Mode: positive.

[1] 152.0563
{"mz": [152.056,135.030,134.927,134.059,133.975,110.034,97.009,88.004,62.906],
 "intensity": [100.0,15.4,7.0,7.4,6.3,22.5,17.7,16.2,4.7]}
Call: Best ion formula, uncertain: C4H10NO5+. A better scan would help confirm this. Retention time: 8.2 min.

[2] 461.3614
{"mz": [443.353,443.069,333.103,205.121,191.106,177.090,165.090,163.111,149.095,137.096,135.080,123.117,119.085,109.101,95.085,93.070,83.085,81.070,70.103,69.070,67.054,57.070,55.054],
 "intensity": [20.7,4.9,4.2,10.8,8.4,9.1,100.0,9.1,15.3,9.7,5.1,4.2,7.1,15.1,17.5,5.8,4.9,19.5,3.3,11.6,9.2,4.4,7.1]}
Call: Small ions: 95.085 C7H11+, 93.070 C7H9+, 81.070 C6H9+, 69.070 C5H9+, 67.054 C5H7+, 55.054 C4H7+. Retention time: 8.5 min.

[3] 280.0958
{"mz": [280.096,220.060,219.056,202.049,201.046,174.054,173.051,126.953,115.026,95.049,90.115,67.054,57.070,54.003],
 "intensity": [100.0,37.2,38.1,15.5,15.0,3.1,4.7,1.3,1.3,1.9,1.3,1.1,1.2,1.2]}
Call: Reads as calcium adduct ion (CaC11H18N3O3+). Retention time: 8.5 min.

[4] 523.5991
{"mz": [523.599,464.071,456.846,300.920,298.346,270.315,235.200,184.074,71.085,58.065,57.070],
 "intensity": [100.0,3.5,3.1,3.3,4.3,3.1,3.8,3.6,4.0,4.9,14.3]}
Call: Small ions: 71.085 C5H11+, 58.065 C3H8N+, 57.070 C4H9+. Retention time: 8.6 min.

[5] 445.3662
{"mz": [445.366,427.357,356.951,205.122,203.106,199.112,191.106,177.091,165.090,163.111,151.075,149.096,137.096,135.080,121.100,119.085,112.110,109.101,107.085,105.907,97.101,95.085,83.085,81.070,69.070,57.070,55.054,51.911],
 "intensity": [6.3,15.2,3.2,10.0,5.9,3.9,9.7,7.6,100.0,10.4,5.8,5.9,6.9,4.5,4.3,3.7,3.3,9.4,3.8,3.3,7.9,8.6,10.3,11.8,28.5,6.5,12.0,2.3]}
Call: Small ions: 97.101 C7H13+, 95.085 C7H11+, 81.070 C6H9+, 69.070 C5H9+, 57.070 C4H9+, 55.054 C4H7+. Retention time: 8.6 min.

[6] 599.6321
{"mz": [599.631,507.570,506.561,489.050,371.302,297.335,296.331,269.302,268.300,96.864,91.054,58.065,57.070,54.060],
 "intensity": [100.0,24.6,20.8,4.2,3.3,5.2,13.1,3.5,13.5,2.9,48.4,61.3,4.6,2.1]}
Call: Best ion formula, uncertain: C42H80N+. What was isolated is the M+1 isotope of that ion. Retention time: 8.7 min.

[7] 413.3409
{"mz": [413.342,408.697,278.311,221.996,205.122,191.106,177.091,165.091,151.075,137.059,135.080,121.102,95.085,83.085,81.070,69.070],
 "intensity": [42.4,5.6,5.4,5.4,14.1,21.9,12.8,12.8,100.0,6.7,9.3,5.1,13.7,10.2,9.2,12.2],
 "ann": ["C28H45O2+ (precursor)","","","","","","C11H13O2+","C10H13O2+","C9H11O2+","","C9H11O+","C9H13+","C7H11+","C6H11+","C6H9+","C5H9+"]}
Call: [M+H]+ of C28H44O2; a weak lead is CC(C)=CCCC(C)CCCC(C)=CCCC1(C)CCc2cc(O)c(C)c(C)c2O1 or something close to it. Retention time: 8.9 min.
Candidates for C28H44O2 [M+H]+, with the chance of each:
- CC(C)=CCCC(C)CCCC(C)=CCCC1(C)CCc2cc(O)c(C)c(C)c2O1 37%
- CC(=CCCC1(C)CCc2c(C)c(O)cc(C)c2O1)CCC=C(C)CCCC(C)C 20%
- C=CC(C(C)CCC=C(C)CCCC(C)C)C1(C)CCc2c(C)c(O)cc(C)c2O1 3%
- none of these 40%

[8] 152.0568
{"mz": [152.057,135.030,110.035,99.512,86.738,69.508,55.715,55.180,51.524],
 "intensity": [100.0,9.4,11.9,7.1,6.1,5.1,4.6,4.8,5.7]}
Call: Composition C5H6N5O+; not identified further. Retention time: 9.6 min.

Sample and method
Sample origin: Mus musculus
Acquired on: Q Exactive
Sample: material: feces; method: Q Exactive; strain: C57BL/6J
Data set: Hyperglycemic Gut Antibiotic Resilience
Accession: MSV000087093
